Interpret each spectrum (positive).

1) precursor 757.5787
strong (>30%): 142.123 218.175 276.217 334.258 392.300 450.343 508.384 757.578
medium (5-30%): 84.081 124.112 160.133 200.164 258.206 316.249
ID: Small ions: 160.133 C8H18NO2+, 142.123 C8H16NO+, 124.112 C8H14N+, 84.081 C5H10N+. Retention time: 251 s.

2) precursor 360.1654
strong (>30%): 149.023 [C8H5O3+]
medium (5-30%): 89.060 [C4H9O2+] 193.050 [C10H9O4+] 212.089 237.076 255.086 [C12H15O6+] 281.102 [C14H17O6+ (loss of C2H9NO2)]
weak (<5%): 87.044 91.055 92.058 111.044 137.046 343.138
ID: Tentatively bis[2-(2-hydroxyethoxy)ethyl] benzene-1,2-dicarboxylate, O=C(OCCOCCO)c1ccccc1C(=O)OCCOCCO or a related isomer (C16H22O8, [M+NH4]+). Confidence 0.52. Retention time: 252 s.
Chance of each structure for C16H22O8 [M+NH4]+: bis[2-(2-hydroxyethoxy)ethyl] benzene-1,2-dicarboxylate, O=C(OCCOCCO)c1ccccc1C(=O)OCCOCCO, p=30%; none of these, p=70%

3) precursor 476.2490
strong (>30%): 89.060 [C4H9O2+] 149.023 [C8H5O3+] 325.128
medium (5-30%): 133.086 [C6H13O3+] 138.055 177.112 [C8H17O4+] 193.049 [C10H9O4+] 195.123 [C8H19O5+] 237.075 [C12H13O5+] 281.102 476.254 [C22H38NO10+ (precursor)]
weak (<5%): 126.055 168.065 431.193 [C20H31O10+ (loss of C2H7N)]
ID: Likely formula C22H34O10 ([M+NH4]+, ion C22H38NO10+). Confidence 0.85. Retention time: 253 s.
Chance of each structure for C22H34O10 [M+NH4]+: CCOCCOCCOCCOC(=O)c1ccccc1C(=O)OCCOCCOCCO (in silico), p=7%; CCOCCOCCOC(=O)c1ccccc1C(=O)OCCOCCOCCOCCO (in silico), p=5%; none of these, p=88%

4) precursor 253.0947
strong (>30%): 253.095 [C13H14N2NaO2+ (precursor)]
medium (5-30%): 98.985 110.060 [C6H8NO+] 121.065 [C8H9O+] 138.091 [C8H12NO+] 208.133
weak (<5%): 86.097 87.100 105.034 [C7H5O+] 144.044 [C9H6NO+ from *C(=O)c1c[nH]c2ccccc12] 211.144 212.106 212.147
ID: [M+Na]+ of C13H14N2O2, probably N-[2-(1H-indol-3-yl)-2-oxoethyl]propanamide, CCC(=O)NCC(=O)c1c[nH]c2ccccc12. This ion alone may not settle the call. Confidence 0.71. Retention time: 254 s.

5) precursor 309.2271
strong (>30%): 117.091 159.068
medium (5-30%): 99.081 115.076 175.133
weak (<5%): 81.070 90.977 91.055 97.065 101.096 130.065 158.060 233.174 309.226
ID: Likely formula C15H32O6 ([M+H]+, ion C15H33O6+). Much of the strong signal is not assigned to this ion. Retention time: 255 s.

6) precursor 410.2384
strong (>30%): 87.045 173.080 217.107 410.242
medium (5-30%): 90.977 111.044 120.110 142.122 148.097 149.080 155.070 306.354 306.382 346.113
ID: Ranked ion formulas (unconfirmed): C18H36NO9+ (score 0.55, explains 53%). If C18H36NO9+: assigned ions: 217.107 C10H17O5+, 173.080 C8H13O4+, 155.070 C8H11O3+, 149.080 C6H13O4+, 111.044 C6H7O2+, 87.045 C4H7O2+. Retention time: 255 s.

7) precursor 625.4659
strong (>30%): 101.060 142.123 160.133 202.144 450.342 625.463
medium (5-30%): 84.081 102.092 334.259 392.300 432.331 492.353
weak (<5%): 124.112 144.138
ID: Small ions: 160.133 C8H18NO2+, 142.123 C8H16NO+, 102.092 C5H12NO+, 101.060 C5H9O2+, 84.081 C5H10N+. Retention time: 256 s.

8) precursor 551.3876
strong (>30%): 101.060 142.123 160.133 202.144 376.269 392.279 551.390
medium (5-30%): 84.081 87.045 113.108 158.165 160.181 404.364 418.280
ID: Small ions: 160.181 C8H22N3+, 160.133 C8H18NO2+, 158.165 C8H20N3+, 142.123 C8H16NO+, 113.108 C6H13N2+, 101.060 C5H9O2+, 87.045 C4H7O2+, 84.081 C5H10N+. Retention time: 257 s.

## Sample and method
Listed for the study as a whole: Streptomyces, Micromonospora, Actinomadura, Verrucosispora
Mass spectrometer: Q Exactive
This injection: time: 7 days; medium: medium A1; strain: PTE-005; method: Q Exactive, C18, positive mode; extract: ethyl acetate; material: bacterial culture crude extract
Title: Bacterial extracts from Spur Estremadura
